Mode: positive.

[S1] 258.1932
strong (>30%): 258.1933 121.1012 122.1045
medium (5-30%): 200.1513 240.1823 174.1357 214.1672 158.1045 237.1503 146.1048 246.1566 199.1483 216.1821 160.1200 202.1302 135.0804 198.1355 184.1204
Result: Mass differences fit H2O to 240.1823, C2H2O to 216.1821, C4H8 to 202.1302. Small ions: 121.1012 C9H13+. Observed at 5.5 min.

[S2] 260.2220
strong (>30%): 106.0862 [C4H12NO2+ (piece *N(CCO)CCO)] 88.0757 [C4H10NO+ loss of C10H20O2] 199.1691 [C12H23O2+ loss of C2H7NO]
medium (5-30%): 260.2220 [precursor] 70.0654 [C4H8N+ loss of C10H22O3]
weak (<5%): 71.0858 242.2115 95.0855 57.0704 85.1013 81.0700
Result: [M+H]+ of C14H29NO3, probably N,N-bis(2-hydroxyethyl)decanamide, CCCCCCCCCC(=O)N(CCO)CCO. Observed at 4.8 min.
Candidates for C14H29NO3 [M+H]+, with the chance of each: 0.77 N,N-bis(2-hydroxyethyl)decanamide, CCCCCCCCCC(=O)N(CCO)CCO; 0.23 other

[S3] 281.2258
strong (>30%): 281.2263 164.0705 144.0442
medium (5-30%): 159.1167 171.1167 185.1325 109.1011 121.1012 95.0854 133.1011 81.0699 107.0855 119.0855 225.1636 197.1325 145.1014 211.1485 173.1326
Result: Ion formula C21H29+; adduct and structure open. Possibly formed in the source. Observed at 4.9 min.

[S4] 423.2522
strong (>30%): 121.1012 [C9H13+] 109.1012 [C8H13+] 93.0698 [C7H9+] 95.0856 [C7H11+] 119.0854 [C9H11+] 105.0699 [C8H9+] 95.0492 [C6H7O+] 81.0701 [C6H9+] 139.1116 [C9H15O+] 135.0801 [C9H11O+] 107.0856 [C8H11+]
medium (5-30%): 145.1011 [C11H13+] 69.0702 [C5H9+] 157.1009 [C12H13+] 133.1010 [C10H13+] 159.0806 [C11H11O+] 143.0851 [C11H11+] 159.1168 [C12H15+]
Result: Tentative composition C25H36NaO4+. This ion alone may not settle the call. Observed at 5.9 min.

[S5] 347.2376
strong (>30%): 347.2348 [precursor] 119.0856 [C9H11+] 157.1015 [C12H13+ loss of C13H18O] 133.1013 [C10H13+] 105.0700 [C8H9+] 93.0700 [C7H9+] 263.1800 [C20H23+ loss of C5H8O] 143.0858 [C11H11+] 95.0492 [C6H7O+] 109.1012 [C8H13+] 145.1011 [C11H13+] 107.0856 [C8H11+] 173.1327 [C13H17+ loss of C12H14O] 197.1324 [C15H17+ loss of C10H14O] 209.1327 [C16H17+ loss of C9H14O] 171.1169 [C13H15+ loss of C12H16O] 249.1639 [C19H21+ loss of C6H10O] 131.0856 [C10H11+]
Result: Tentative composition C25H31O+. Observed at 6.0 min.

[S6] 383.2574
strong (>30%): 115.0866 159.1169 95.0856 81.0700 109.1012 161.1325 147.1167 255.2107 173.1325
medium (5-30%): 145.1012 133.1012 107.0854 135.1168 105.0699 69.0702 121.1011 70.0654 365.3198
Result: Small ions: 173.1325 C13H17+, 161.1325 C12H17+, 159.1169 C12H15+, 147.1167 C11H15+, 145.1012 C11H13+, 135.1168 C10H15+, 133.1012 C10H13+, 121.1011 C9H13+, 115.0866 C5H11N2O+, 109.1012 C8H13+, 107.0854 C8H11+, 105.0699 C8H9+, 95.0856 C7H11+, 81.0700 C6H9+, 70.0654 C4H8N+, 69.0702 C5H9+. Observed at 5.8 min.

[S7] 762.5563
strong (>30%): 89.0597 [C4H9O2+] 85.1013 [C6H13+] 71.0858 [C5H11+] 57.0704 [C4H9+] 133.0859 [C6H13O3+]
medium (5-30%): 117.0909 [C6H13O2+] 73.0650 [C4H9O+] 87.0441 [C4H7O2+] 229.2162 [C14H29O2+] 177.1120 [C8H17O4+] 141.1638 [C10H21+] 185.1898 [C12H25O+] 83.0856 [C6H11+] 99.1168 [C7H15+] 273.2423 [C16H33O3+]
weak (<5%): 131.1067 [C7H15O2+] 107.0702 69.0702
Result: Ion C37H80NO14+, likely [M+NH4]+ of C37H76O14; structure open. Likely class: Organooxygen compounds. Observed at 6.5 min.
Candidates for C37H76O14 [M+NH4]+, with the chance of each: 0.46 CCCCCCCCCCCOCCOCCOCCOCCOCCOCCOCCOCCOCCOCCOCCOCCOCCO; 0.54 other

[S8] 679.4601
strong (>30%): 679.4604 [precursor] 89.0597 [C4H9O2+] 133.0859 [C6H13O3+]
medium (5-30%): 87.0441 [C4H7O2+] 71.0858 [C5H11+] 177.1124 [C8H17O4+] 121.0646 [C8H9O+] 102.0675 57.0703 [C4H9+] 131.0702 [C6H11O3+]
weak (<5%): 337.2054 73.0650 [C4H9O+] 80.0546 73.0287 [C3H5O2+] 85.1012 [C6H13+] 147.0805 [C10H11O+] 221.1381 [C10H21O5+] 90.0630
Result: [M+Na]+ of C33H68O12; a weak lead is CCCCCCCCCCCOCCOCCOCCOCCOCCOCCOCCOCCOCCOCCOCCO or something close to it. Likely class: Organooxygen compounds. This ion alone may not settle the call. Observed at 6.5 min.

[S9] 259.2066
strong (>30%): 259.2066 [precursor] 231.1495 69.0702 [C5H9+ loss of C13H18O] 83.0857 [C6H11+ loss of C12H16O] 97.1012 [C7H13+ loss of C11H14O] 55.0548 [C4H7+] 201.1637 [C15H21+ loss of C3H6O]
medium (5-30%): 241.1953 [C18H25+ loss of H2O] 57.0704 [C4H9+] 159.1168 [C12H15+ loss of C6H12O] 145.1011 [C11H13+ loss of C7H14O] 133.1013 [C10H13+ loss of C8H14O] 71.0858 [C5H11+ loss of C13H16O] 81.0701 [C6H9+ loss of C12H18O] 173.1324 [C13H17+ loss of C5H10O] 111.1169 [C8H15+ loss of C10H12O] 119.0856 [C9H11+ loss of C9H16O] 95.0856 [C7H11+ loss of C11H16O]
Result: Ion formula C18H27O+; adduct and structure open. Observed at 5.1 min.

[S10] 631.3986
strong (>30%): 121.1012 231.1378 163.1118 249.1475 109.1012 93.0700 193.0856 145.1013 109.0649 119.0856 157.1012 133.1011 81.0700 107.0856 137.0961
medium (5-30%): 301.1798 161.0959 189.1273
Result: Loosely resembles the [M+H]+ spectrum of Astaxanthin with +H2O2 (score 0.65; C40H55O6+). Tentative formulas, best first: C40H55O6+ (94% of fragment height). Top candidate: [M+H]+ of C40H54O6. If C40H55O6+: fragments: 301.1798 C19H25O3+, 249.1475 C15H21O3+, 231.1378 C15H19O2+, 193.0856 C11H13O3+, 189.1273 C13H17O+, 163.1118 C11H15O+, 161.0959 C11H13O+, 157.1012 C12H13+, 145.1013 C11H13+, 137.0961 C9H13O+, 133.1011 C10H13+, 121.1012 C9H13+, 119.0856 C9H11+, 109.1012 C8H13+, 109.0649 C7H9O+, 107.0856 C8H11+, 93.0700 C7H9+, 81.0700 C6H9+. Observed at 5.7 min.

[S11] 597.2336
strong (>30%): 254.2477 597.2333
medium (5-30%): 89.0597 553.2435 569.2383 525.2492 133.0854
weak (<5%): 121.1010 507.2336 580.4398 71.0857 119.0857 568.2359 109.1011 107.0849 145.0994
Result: Tentative formulas, best first: C33H33N4O7+ (82% of fragment height). Small ions: 133.0854 C6H13O3+, 89.0597 C4H9O2+. Observed at 6.5 min.

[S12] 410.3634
strong (>30%): 410.3629 [precursor]
medium (5-30%): 72.0811 [C4H10N+] 83.0857 [C6H11+] 212.1071 224.1644 [C13H22NO2+ loss of C12H26O] 135.1168 [C10H15+] 107.0855 [C8H11+]
weak (<5%): 125.0960 [C8H13O+] 184.1337 [C10H18NO2+] 55.0548 [C4H7+] 352.3216 [C22H42NO2+ loss of C3H6O] 69.0702 [C5H9+] 98.0600 [C5H8NO+] 84.0809 [C5H10N+] 130.0651 [C9H8N+] 153.1274 [C10H17O+] 392.2204 93.0699 [C7H9+]
Result: Tentative composition C25H48NO3+. Observed at 6.1 min.

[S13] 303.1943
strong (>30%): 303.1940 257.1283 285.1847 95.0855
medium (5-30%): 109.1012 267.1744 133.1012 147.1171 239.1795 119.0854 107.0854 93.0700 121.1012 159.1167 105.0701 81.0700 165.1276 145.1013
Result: Tentative formulas, best first: C14H28ClN4O+ (86% of fragment height). Mass differences fit H2O to 285.1847. Small ions: 165.1276 C11H17O+, 159.1167 C12H15+, 147.1171 C11H15+, 145.1013 C11H13+, 133.1012 C10H13+, 121.1012 C9H13+, 119.0854 C9H11+, 109.1012 C8H13+, 107.0854 C8H11+, 105.0701 C8H9+, 95.0855 C7H11+, 93.0700 C7H9+, 81.0700 C6H9+. Observed at 4.9 min.

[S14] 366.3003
strong (>30%): 106.0862 [C4H12NO2+] 88.0757 [C4H10NO+]
medium (5-30%): 70.0654 [C4H8N+]
weak (<5%): 348.2541 305.2475 81.0700 93.0698 95.0855 67.0545
Result: A weak lead: FA 18:3 amide of diethanolamine, C22H39NO3, [M+H]+. Observed at 6.5 min.

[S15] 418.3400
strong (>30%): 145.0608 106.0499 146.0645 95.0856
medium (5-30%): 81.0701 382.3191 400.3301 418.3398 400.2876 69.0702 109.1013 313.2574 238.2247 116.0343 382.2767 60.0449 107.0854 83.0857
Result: Tentative composition C27H45O3+. What was isolated is the M+1 isotope of that ion. Observed at 6.1 min.

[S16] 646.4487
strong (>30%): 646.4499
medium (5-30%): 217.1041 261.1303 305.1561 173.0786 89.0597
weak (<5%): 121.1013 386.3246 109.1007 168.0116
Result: Small ions: 121.1013 C9H13+, 109.1007 C8H13+, 89.0597 C4H9O2+. Observed at 6.4 min.

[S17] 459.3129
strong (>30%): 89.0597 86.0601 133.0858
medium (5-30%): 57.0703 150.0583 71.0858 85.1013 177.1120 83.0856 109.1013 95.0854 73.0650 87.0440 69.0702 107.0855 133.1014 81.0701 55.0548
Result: Small ions: 133.1014 C10H13+, 133.0858 C6H13O3+, 109.1013 C8H13+, 107.0855 C8H11+, 95.0854 C7H11+, 89.0597 C4H9O2+, 87.0440 C4H7O2+, 86.0601 C4H8NO+, 85.1013 C6H13+, 83.0856 C6H11+, 81.0701 C6H9+, 73.0650 C4H9O+, 71.0858 C5H11+, 69.0702 C5H9+, 57.0703 C4H9+. Observed at 6.4 min.

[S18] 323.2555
strong (>30%): 137.0596 277.1799 81.0700 [C6H9+] 69.0702 [C5H9+]
medium (5-30%): 277.2159 95.0855 [C7H11+] 135.1167 [C10H15+ loss of C8H21NaO3] 125.0960 [C8H13O+ loss of C10H23NaO2] 121.1011 [C9H13+] 107.0855 [C8H11+] 147.1167 [C11H15+ loss of C7H21NaO3] 93.0698 [C7H9+] 111.0440 67.0545 [C5H7+] 99.0552 231.1744 161.1324 [C12H17+ loss of C6H19NaO3] 79.0544 [C6H7+]
Result: Ion C18H36NaO3+, likely [M+Na]+ of C18H36O3; structure open. This ion alone may not settle the call. Observed at 6.3 min.

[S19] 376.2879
strong (>30%): 312.2897 [C19H38NO2+ loss of CH4OS]
medium (5-30%): 60.0449 [C2H6NO+] 294.2792 [C19H36NO+ loss of CH6O2S] 152.0740 [C5H14NO2S+] 358.2774 [C20H40NO2S+ loss of H2O] 226.2166 [C14H28NO+ loss of C6H14O2S] 376.2890 [precursor] 135.0474 [C5H11O2S+]
weak (<5%): 70.0655 [C4H8N+] 88.0758 242.2481 71.0495 266.2483
Result: Ion C20H42NO3S+, likely [M+H]+ of C20H41NO3S; structure open. Observed at 6.2 min.

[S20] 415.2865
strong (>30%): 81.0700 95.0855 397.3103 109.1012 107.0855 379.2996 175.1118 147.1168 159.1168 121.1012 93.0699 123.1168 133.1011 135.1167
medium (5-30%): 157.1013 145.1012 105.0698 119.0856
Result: Small ions: 159.1168 C12H15+, 157.1013 C12H13+, 147.1168 C11H15+, 145.1012 C11H13+, 135.1167 C10H15+, 133.1011 C10H13+, 123.1168 C9H15+, 121.1012 C9H13+, 119.0856 C9H11+, 109.1012 C8H13+, 107.0855 C8H11+, 105.0698 C8H9+, 95.0855 C7H11+, 93.0699 C7H9+, 81.0700 C6H9+. Observed at 5.1 min.

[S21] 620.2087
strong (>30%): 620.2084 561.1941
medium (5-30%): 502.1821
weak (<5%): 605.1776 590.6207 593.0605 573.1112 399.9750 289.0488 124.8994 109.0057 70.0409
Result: Tentative formulas, best first: C28H34N3O13+ (52% of fragment height). Observed at 5.8 min.

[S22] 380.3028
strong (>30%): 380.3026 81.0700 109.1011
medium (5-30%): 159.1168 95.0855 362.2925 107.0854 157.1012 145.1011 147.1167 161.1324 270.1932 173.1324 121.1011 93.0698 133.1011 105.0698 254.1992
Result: Mass differences fit H2O to 362.2925. Small ions: 173.1324 C13H17+, 161.1324 C12H17+, 159.1168 C12H15+, 157.1012 C12H13+, 147.1167 C11H15+, 145.1011 C11H13+, 133.1011 C10H13+, 121.1011 C9H13+, 109.1011 C8H13+, 107.0854 C8H11+, 105.0698 C8H9+, 95.0855 C7H11+, 93.0698 C7H9+, 81.0700 C6H9+. Observed at 4.9 min.

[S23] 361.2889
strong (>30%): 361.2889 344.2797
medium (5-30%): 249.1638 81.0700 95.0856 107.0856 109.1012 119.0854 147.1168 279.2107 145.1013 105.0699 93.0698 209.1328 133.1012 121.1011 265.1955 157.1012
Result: Small ions: 157.1012 C12H13+, 147.1168 C11H15+, 145.1013 C11H13+, 133.1012 C10H13+, 121.1011 C9H13+, 119.0854 C9H11+, 109.1012 C8H13+, 107.0856 C8H11+, 105.0699 C8H9+, 95.0856 C7H11+, 93.0698 C7H9+, 81.0700 C6H9+. Observed at 4.9 min.

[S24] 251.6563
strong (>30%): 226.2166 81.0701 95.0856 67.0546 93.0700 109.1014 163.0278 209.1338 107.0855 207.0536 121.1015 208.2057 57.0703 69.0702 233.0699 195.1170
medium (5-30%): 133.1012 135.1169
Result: Unknown. Observed at 5.8 min.

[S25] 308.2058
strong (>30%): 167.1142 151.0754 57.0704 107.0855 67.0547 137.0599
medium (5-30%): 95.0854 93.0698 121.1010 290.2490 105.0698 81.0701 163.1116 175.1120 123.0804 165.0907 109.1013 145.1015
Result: Small ions: 163.1116 C11H15O+, 145.1015 C11H13+, 123.0804 C8H11O+, 121.1010 C9H13+, 109.1013 C8H13+, 107.0855 C8H11+, 105.0698 C8H9+, 95.0854 C7H11+, 93.0698 C7H9+, 81.0701 C6H9+, 67.0547 C5H7+. Observed at 5.9 min.

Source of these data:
Source given for the study: environmental samples
MS platform: Q Exactive
Method: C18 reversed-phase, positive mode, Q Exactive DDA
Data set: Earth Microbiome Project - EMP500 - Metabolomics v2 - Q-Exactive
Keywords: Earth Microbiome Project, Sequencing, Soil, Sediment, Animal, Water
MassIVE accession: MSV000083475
